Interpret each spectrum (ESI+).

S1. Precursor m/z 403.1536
strong (>30%): 107.049 [C7H7O+]
medium (5-30%): 121.065 [C8H9O+] 137.060 [C8H9O2+] 151.075 [C9H11O2+] 161.059 [C10H9O2+] 243.101 [C15H15O3+ (loss of C10H8O2)] 247.074 [C17H11O2+ (loss of C8H12O3)] 265.085 [C17H13O3+ (loss of C8H10O2)] 297.112 [C18H17O4+ (loss of C7H6O)] 403.153 [C25H23O5+ precursor]
weak (<5%): 81.070 91.054 92.093 95.050 105.070 250.061 295.096
Annotation: Tentative composition C25H23O5+. Collision energy 27.5.

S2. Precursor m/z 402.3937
strong (>30%): 88.076 [C4H10NO+] 340.357 [C22H46NO+ (loss of C2H6O2)] 402.393 [C24H52NO3+ precursor]
medium (5-30%): 57.071 [C4H9+] 70.066 [C4H8N+] 102.092 [C5H12NO+] 384.383 [C24H50NO2+ (loss of H2O)]
weak (<5%): 58.066 [C3H8N+] 71.086 [C5H11+] 81.070 95.086 129.018
Annotation: [M+H]+ of C24H51NO3; a weak lead is 2-[2-(2-hydroxyethoxy)ethyl-octadecylamino]ethanol, CCCCCCCCCCCCCCCCCCN(CCO)CCOCCO or something close to it. Collision energy 27.5.
Structure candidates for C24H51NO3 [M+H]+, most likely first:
0.64 2-[2-(2-hydroxyethoxy)ethyl-octadecylamino]ethanol, CCCCCCCCCCCCCCCCCCN(CCO)CCOCCO
0.36 other

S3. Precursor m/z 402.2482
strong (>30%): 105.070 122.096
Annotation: By mass alone: 122.096 C8H12N+, 105.070 C8H9+. Tentative formulas, best first: C20H36NO7+ (score 0.90, explains 94%). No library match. Collision energy 27.5.

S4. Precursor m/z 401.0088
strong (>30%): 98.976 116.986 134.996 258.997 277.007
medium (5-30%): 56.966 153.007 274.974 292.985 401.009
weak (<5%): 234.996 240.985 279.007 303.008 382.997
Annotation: Likely calcium adduct ion: CaC13H15NO9S+. Collision energy 27.5.

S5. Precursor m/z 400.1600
strong (>30%): 145.028 [C9H5O2+] 177.054 [C10H9O3+]
medium (5-30%): 56.966 84.960 98.976 116.986 117.034 [C8H5O+] 128.986 134.996 135.101 [C6H15O3+] 149.060 [C9H9O2+] 158.996 162.991 177.007 232.049 237.028 238.107 [C12H16NO4+ (loss of C6H10O5)] 358.081
weak (<5%): 85.029 [C4H5O2+] 146.996 161.012 340.072
Annotation: Tentative composition C18H26NO9+. Collision energy 27.5.

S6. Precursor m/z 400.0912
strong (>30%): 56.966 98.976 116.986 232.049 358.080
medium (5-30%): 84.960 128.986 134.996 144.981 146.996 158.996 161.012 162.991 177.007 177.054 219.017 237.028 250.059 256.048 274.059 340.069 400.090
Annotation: Likely calcium adduct ion: CaC15H22NO9+. Collision energy 27.5.

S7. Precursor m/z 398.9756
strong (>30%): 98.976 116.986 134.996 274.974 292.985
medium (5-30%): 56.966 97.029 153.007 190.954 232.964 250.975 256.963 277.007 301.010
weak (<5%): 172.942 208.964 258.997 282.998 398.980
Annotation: Likely inorganic or metal-containing ion. Collision energy 27.5.

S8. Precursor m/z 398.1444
strong (>30%): 91.055 [C7H7+]
medium (5-30%): 85.029 [C4H5O2+]
weak (<5%): 69.034 97.029 133.101 219.065
Annotation: Tentative composition C18H24NO9+. Collision energy 27.5.

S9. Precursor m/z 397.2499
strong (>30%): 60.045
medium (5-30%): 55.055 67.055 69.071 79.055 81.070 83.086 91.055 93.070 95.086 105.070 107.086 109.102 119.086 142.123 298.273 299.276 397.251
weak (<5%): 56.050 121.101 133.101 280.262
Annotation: By mass alone: 119.086 C9H11+, 109.102 C8H13+, 107.086 C8H11+, 105.070 C8H9+, 95.086 C7H11+, 93.070 C7H9+, 91.055 C7H7+, 83.086 C6H11+, 81.070 C6H9+, 79.055 C6H7+, 69.071 C5H9+, 67.055 C5H7+, 60.045 C2H6NO+, 55.055 C4H7+. Tentative formulas, best first: C21H37N2O3S+ (score 0.13, explains 91%). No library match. Collision energy 27.5.

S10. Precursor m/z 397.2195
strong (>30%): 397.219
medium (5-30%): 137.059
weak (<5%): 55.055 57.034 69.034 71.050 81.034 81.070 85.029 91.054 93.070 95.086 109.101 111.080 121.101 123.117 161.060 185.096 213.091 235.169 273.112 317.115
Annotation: By mass alone: 123.117 C9H15+, 121.101 C9H13+, 111.080 C7H11O+, 109.101 C8H13+, 95.086 C7H11+, 93.070 C7H9+, 91.054 C7H7+, 85.029 C4H5O2+, 81.070 C6H9+, 81.034 C5H5O+, 71.050 C4H7O+, 69.034 C4H5O+, 57.034 C3H5O+, 55.055 C4H7+. Formula: undetermined. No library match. Collision energy 27.5.

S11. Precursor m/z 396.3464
strong (>30%): 60.045 [C2H6NO+] 396.346 [C24H46NO3+ precursor]
medium (5-30%): 55.055 [C4H7+] 57.071 [C4H9+] 67.055 [C5H7+] 69.071 [C5H9+] 79.055 [C6H7+] 81.070 [C6H9+] 83.086 [C6H11+] 91.055 [C7H7+] 93.070 [C7H9+] 95.086 [C7H11+] 105.070 [C8H9+] 107.086 [C8H11+] 109.101 [C8H13+] 119.086 [C9H11+] 121.101 [C9H13+] 142.122 [C8H16NO+] 280.263 [C18H34NO+ (loss of C6H12O2)] 298.273 [C18H36NO2+ (loss of C6H10O)]
weak (<5%): 56.050 [C3H6N+] 133.101 [C10H13+]
Annotation: Likely the lipid Cer 24:2;O2 (C24H45NO3, [M+H]+). Collision energy 27.5.

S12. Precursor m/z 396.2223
strong (>30%): 121.101 [C9H13+] 139.111 [C9H15O+] 157.122 [C9H17O2+]
medium (5-30%): 69.034 [C4H5O+] 69.071 [C5H9+] 81.070 [C6H9+] 85.029 [C4H5O2+] 85.065 [C5H9O+] 93.070 [C7H9+] 95.049 [C6H7O+] 95.086 [C7H11+] 97.065 [C6H9O+] 99.044 [C5H7O2+] 107.086 [C8H11+] 109.101 [C8H13+] 123.080 [C8H11O+] 135.117 [C10H15+] 137.096 [C9H13O+] 163.111 [C11H15O+] 181.122 [C11H17O2+] 193.049 [C10H9O4+] 199.132 [C11H19O3+ (loss of C6H15NO6)]
Annotation: Likely formula C17H30O9 ([M+NH4]+, ion C17H34NO9+). Collision energy 27.5.

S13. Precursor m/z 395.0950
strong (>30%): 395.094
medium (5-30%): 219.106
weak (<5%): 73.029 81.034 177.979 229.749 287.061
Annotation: By mass alone: 81.034 C5H5O+, 73.029 C3H5O2+. Formula: undetermined. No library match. Collision energy 27.5.

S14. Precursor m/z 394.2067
strong (>30%): 121.065 [C8H9O+] 121.101 [C9H13+] 125.060 [C7H9O2+] 151.112 [C10H15O+] 197.117 [C11H17O3+ (loss of C6H15NO6)]
medium (5-30%): 71.050 [C4H7O+] 81.070 [C6H9+] 85.029 [C4H5O2+] 93.070 [C7H9+] 95.086 [C7H11+] 99.044 [C5H7O2+] 105.070 [C8H9+] 107.086 [C8H11+] 109.101 [C8H13+] 119.086 [C9H11+] 123.044 [C7H7O2+] 123.117 [C9H15+] 133.101 [C10H13+] 161.096 [C11H13O+] 179.106 [C11H15O2+] 197.153 [C12H21O2+ (loss of C5H11NO7)] 215.128 [C11H19O4+ (loss of C6H13NO5)]
Annotation: Likely formula C17H28O9 ([M+NH4]+, ion C17H32NO9+). Collision energy 27.5.
Structure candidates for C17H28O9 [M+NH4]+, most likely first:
0.14 O=C(O)CC1CCC(O)C1CC=CCOC1OC(CO)C(O)C(O)C1O
0.12 CC12COC(C)(CO)C1(OC1OC(CO)C(O)C(O)C1O)CCC(=O)C2
0.74 other

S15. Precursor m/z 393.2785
strong (>30%): 79.055 [C6H7+] 81.070 [C6H9+] 91.055 [C7H7+] 93.070 [C7H9+] 95.049 [C6H7O+] 95.086 [C7H11+] 105.070 [C8H9+] 107.086 [C8H11+] 119.086 [C9H11+] 121.101 [C9H13+] 131.086 [C10H11+] 133.101 [C10H13+] 145.101 [C11H13+] 157.101 [C12H13+]
medium (5-30%): 67.055 [C5H7+] 109.101 [C8H13+] 117.070 [C9H9+] 121.065 [C8H9O+] 142.078 [C11H10+•] 143.086 [C11H11+] 159.117 [C12H15+] 169.101 [C13H13+]
Annotation: Likely formula C27H36O2 ([M+H]+, ion C27H37O2+). Collision energy 27.5.
Structure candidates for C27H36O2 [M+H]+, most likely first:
0.37 3-hydroxy-10'-apo-alpha-carotenal, CC(C=CC=O)=CC=CC=C(C)C=CC=C(C)C=CC1C(C)=CC(O)CC1(C)C
0.63 other

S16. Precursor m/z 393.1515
strong (>30%): 216.088 240.087 300.109 [C14H14N5O3+ (loss of C2H7NO3)]
medium (5-30%): 204.088 [C9H10N5O+ (loss of C7H11NO5)] 218.103 225.064 230.103 246.098 268.082 393.151 [C16H21N6O6+ precursor]
weak (<5%): 215.080 217.095 226.072 258.098 272.114 361.126 375.141
Annotation: Tentatively COC(=O)NC(C(=O)OC)C(O)Cc1c(C)nc2n(C)c3nc[nH]c3c(=O)n12 (C16H20N6O6, [M+H]+). Collision energy 27.5.
Structure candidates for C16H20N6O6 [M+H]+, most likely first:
0.65 COC(=O)NC(C(=O)OC)C(O)Cc1c(C)nc2n(C)c3nc[nH]c3c(=O)n12
0.03 COC(=O)NC(CC(O)c1c(C)nc2n(C)c3nc[nH]c3c(=O)n12)C(=O)OC (in silico)
0.32 other

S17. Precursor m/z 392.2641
strong (>30%): 95.086 [C7H11+] 107.086 [C8H11+] 121.101 [C9H13+] 177.163 [C13H21+]
medium (5-30%): 55.055 [C4H7+] 69.071 [C5H9+] 79.055 [C6H7+] 81.070 [C6H9+] 83.086 [C6H11+] 85.029 [C4H5O2+] 93.070 [C7H9+] 97.101 [C7H13+] 99.081 [C6H11O+] 109.101 [C8H13+] 111.080 [C7H11O+] 125.096 [C8H13O+] 135.117 [C10H15+] 137.132 [C10H17+] 149.023 [C8H5O3+] 150.027 195.174 [C13H23O+ (loss of C6H15NO6)] 213.185 [C13H25O2+ (loss of C6H13NO5)]
Annotation: [M+NH4]+ of C19H34O7; a weak lead is CC1=C(CCC(C)OC2OC(CO)C(O)C(O)C2O)C(C)(C)CC(O)C1 or something close to it. Collision energy 27.5.

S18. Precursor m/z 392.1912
strong (>30%): 107.049 [C7H7O+] 163.075 [C10H11O2+] 167.070 [C9H11O3+] 195.101 [C11H15O3+ (loss of C6H15NO6)] 213.112 [C11H17O4+ (loss of C6H13NO5)]
medium (5-30%): 85.029 [C4H5O2+] 135.080 [C9H11O+] 149.023 [C8H5O3+] 150.026
weak (<5%): 57.071 69.034 71.086 79.055 [C6H7+] 91.054 95.049 97.029 103.055 [C8H7+] 105.070 [C8H9+] 115.054 131.049 154.062 180.078
Annotation: [M+NH4]+ of C17H26O9; a weak lead is Dihydrosyringin, COc1cc(CCCO)cc(OC)c1OC1OC(CO)C(O)C(O)C1O or something close to it. Class: Organooxygen compounds. Collision energy 27.5.
Structure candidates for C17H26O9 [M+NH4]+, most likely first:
0.59 Dihydrosyringin, COc1cc(CCCO)cc(OC)c1OC1OC(CO)C(O)C(O)C1O
0.41 other

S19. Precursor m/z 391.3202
strong (>30%): 127.039 [C6H7O3+] 149.023
medium (5-30%): 55.019 [C3H3O+] 55.055 [C4H7+] 57.071 [C4H9+] 69.071 [C5H9+] 71.086 [C5H11+] 81.034 [C5H5O+] 83.086 [C6H11+] 109.029 [C6H5O2+] 167.034 183.101 [C10H15O3+] 391.320 [C25H43O3+ precursor]
weak (<5%): 53.039 57.034 85.102 95.086 97.101 [C7H13+] 109.101 [C8H13+] 111.117 115.039 [C5H7O3+] 121.029 [C7H5O2+]
Annotation: Composition C25H43O3+; not identified further. Collision energy 27.5.

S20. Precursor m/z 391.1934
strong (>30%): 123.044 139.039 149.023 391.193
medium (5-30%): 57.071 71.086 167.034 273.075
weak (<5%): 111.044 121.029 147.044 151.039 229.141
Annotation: By mass alone: 123.044 C7H7O2+, 71.086 C5H11+, 57.071 C4H9+. Formula: undetermined. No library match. Collision energy 27.5.

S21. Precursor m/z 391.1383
strong (>30%): 123.044 [C7H7O2+] 139.039 [C7H7O3+] 149.023 [C8H5O3+]
medium (5-30%): 57.071 [C4H9+] 71.086 [C5H11+] 121.028 [C7H5O2+] 167.034 [C8H7O4+]
weak (<5%): 147.044 151.039 229.141 273.076 [C15H13O5+ (loss of C5H10O3)]
Annotation: [M+H]+ of C20H22O8; a weak lead is CC(C)COC(=O)OC1Cc2c(O)cc(O)cc2OC1c1ccc(O)c(O)c1 or something close to it. Collision energy 27.5.

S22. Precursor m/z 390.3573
strong (>30%): 70.066 [C4H8N+] 328.320 [C20H42NO2+ (loss of C2H6O2)] 390.357 [C22H48NO4+ precursor]
medium (5-30%): 57.071 [C4H9+] 71.086 [C5H11+] 86.097 [C5H12N+] 88.076 [C4H10NO+] 132.102 [C6H14NO2+] 146.117 [C7H16NO2+] 149.023 284.294 [C18H38NO+ (loss of C4H10O3)]
weak (<5%): 58.066 [C3H8N+] 67.055 72.081 [C4H10N+] 79.055 84.081 [C5H10N+] 102.092 [C5H12NO+] 167.034 240.268 [C16H34N+ (loss of C6H14O4)] 266.284 269.123 285.100
Annotation: [M+H]+ of C22H47NO4; probably CCCCCCCCCCCCCCN(CCOCCO)CCOCCO or a near isomer. Collision energy 27.5.
Structure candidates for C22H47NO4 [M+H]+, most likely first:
0.74 CCCCCCCCCCCCCCN(CCOCCO)CCOCCO
0.26 other

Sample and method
Source given for the study: Cercis glabra
Mass spectrometer: Q Exactive
Title: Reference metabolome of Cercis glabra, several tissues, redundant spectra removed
